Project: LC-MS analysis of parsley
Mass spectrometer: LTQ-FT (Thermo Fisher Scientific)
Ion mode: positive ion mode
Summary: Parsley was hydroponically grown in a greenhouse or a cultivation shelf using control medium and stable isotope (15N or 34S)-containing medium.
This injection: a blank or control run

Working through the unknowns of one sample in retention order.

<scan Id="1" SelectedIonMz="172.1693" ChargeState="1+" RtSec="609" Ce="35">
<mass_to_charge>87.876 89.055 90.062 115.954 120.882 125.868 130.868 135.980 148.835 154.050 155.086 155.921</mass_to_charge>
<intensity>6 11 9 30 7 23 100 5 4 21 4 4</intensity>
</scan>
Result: Ion formula probably C10H22NO+. A better scan would help confirm this. Much of the strong signal is not assigned to this ion. The spectrum may be mixed.

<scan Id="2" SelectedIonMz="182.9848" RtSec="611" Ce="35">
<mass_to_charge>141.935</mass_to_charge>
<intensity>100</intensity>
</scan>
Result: Likely inorganic or metal-containing ion. Estimated probability 0.65. The spectrum may be mixed.

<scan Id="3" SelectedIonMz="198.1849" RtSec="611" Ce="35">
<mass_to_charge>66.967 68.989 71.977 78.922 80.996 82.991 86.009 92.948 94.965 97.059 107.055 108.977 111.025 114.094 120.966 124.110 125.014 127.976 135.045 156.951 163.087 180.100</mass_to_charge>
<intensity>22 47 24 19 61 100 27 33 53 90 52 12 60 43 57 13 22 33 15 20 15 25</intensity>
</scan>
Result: Ion formula probably C12H24NO+. Much of the strong signal is not assigned to this ion.

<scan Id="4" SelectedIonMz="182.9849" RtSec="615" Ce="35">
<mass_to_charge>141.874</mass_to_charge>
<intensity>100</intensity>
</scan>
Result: Likely inorganic or metal-containing ion. Estimated probability 0.65. The spectrum may be mixed.

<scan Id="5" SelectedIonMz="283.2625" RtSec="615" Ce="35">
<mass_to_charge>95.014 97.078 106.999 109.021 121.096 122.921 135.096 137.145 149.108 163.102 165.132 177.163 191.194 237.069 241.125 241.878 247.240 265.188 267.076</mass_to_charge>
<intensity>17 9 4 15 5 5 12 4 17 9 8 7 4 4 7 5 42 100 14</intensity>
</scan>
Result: Ion formula probably C18H35O2+. A better scan would help confirm this. Much of the strong signal is not assigned to this ion.

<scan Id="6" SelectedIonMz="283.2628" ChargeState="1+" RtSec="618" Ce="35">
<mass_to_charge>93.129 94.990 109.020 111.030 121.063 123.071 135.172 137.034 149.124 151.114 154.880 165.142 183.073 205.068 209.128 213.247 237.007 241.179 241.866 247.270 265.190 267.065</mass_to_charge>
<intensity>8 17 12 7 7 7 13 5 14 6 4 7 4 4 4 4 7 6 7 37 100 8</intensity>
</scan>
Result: Ion formula probably C18H35O2+. Much of the strong signal is not assigned to this ion.

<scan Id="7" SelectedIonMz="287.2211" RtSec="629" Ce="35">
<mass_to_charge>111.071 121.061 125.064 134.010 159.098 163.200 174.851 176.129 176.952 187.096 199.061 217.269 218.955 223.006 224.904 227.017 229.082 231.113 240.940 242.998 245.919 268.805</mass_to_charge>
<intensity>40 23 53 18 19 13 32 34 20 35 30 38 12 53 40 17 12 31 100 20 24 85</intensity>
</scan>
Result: Ion formula probably C16H31O4+. Much of the strong signal is not assigned to this ion.

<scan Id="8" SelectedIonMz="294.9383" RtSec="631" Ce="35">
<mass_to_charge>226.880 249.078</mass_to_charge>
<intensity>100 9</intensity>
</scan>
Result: Likely inorganic or metal-containing ion. Estimated probability 0.65.

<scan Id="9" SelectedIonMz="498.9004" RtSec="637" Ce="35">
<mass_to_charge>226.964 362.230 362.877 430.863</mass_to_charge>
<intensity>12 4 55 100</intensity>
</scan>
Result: Likely inorganic or metal-containing ion. Estimated probability 0.65.

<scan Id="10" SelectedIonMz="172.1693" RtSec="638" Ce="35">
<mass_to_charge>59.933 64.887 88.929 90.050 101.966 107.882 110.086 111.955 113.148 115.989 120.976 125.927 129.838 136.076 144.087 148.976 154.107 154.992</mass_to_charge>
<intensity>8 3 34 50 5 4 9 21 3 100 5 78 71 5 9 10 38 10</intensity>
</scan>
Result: Ion formula probably C10H22NO+. Much of the strong signal is not assigned to this ion.

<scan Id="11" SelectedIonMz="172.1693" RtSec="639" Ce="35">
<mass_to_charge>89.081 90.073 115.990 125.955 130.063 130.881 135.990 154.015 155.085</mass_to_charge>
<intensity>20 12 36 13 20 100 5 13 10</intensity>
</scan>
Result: Ion formula probably C10H22NO+. Much of the strong signal is not assigned to this ion. The spectrum may be mixed.

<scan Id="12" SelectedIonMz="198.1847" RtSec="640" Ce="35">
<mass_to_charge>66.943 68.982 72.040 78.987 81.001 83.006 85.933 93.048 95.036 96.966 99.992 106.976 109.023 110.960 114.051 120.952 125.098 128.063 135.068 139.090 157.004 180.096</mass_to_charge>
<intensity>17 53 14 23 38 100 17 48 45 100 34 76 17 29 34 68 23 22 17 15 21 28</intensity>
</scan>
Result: Ion formula probably C12H24NO+. A better scan would help confirm this. Much of the strong signal is not assigned to this ion.

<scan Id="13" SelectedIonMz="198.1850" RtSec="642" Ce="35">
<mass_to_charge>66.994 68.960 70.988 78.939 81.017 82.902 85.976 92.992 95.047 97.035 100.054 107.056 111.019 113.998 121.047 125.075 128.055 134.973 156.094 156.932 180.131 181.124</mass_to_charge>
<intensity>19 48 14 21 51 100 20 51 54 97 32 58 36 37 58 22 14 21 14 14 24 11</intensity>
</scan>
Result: Ion formula probably C12H24NO+. Much of the strong signal is not assigned to this ion.

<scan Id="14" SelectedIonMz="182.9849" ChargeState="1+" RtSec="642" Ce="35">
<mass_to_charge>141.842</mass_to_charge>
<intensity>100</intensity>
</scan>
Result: Likely inorganic or metal-containing ion. Estimated probability 0.65.

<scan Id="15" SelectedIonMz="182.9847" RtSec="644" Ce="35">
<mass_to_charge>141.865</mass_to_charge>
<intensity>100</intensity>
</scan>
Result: Likely inorganic or metal-containing ion. Estimated probability 0.65.

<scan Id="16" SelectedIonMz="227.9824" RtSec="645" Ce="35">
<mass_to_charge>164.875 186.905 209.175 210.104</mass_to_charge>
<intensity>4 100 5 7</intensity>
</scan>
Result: Likely inorganic or metal-containing ion. A better scan would help confirm this. Estimated probability 0.78. The spectrum may be mixed.

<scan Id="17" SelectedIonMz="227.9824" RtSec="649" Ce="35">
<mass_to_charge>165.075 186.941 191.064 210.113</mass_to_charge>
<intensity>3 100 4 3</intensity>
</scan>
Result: Likely inorganic or metal-containing ion. A better scan would help confirm this. Estimated probability 0.78.

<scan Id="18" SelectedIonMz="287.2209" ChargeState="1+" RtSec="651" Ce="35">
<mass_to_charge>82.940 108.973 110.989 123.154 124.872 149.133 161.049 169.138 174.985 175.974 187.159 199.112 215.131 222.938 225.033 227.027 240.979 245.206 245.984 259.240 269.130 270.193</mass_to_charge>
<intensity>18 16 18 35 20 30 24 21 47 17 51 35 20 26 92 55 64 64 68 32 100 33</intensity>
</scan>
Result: Not annotated.

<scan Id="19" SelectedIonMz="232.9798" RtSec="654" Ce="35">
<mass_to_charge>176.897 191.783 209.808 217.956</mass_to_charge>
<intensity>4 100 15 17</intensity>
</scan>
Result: Likely inorganic or metal-containing ion. A better scan would help confirm this. Estimated probability 0.78.

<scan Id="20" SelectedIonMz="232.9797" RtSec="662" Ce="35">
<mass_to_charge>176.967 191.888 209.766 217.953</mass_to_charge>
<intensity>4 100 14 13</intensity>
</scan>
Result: Likely inorganic or metal-containing ion. Estimated probability 0.80.

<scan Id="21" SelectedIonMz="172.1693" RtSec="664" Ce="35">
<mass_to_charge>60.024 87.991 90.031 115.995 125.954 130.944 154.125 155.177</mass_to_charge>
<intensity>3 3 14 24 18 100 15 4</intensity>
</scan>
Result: Ion formula probably C10H22NO+. A better scan would help confirm this. Much of the strong signal is not assigned to this ion. The spectrum may be mixed.

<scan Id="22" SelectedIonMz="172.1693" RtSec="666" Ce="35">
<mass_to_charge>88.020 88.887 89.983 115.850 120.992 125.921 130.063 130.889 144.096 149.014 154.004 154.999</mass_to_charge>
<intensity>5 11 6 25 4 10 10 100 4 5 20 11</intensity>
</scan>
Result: Ion formula probably C10H22NO+. Much of the strong signal is not assigned to this ion.
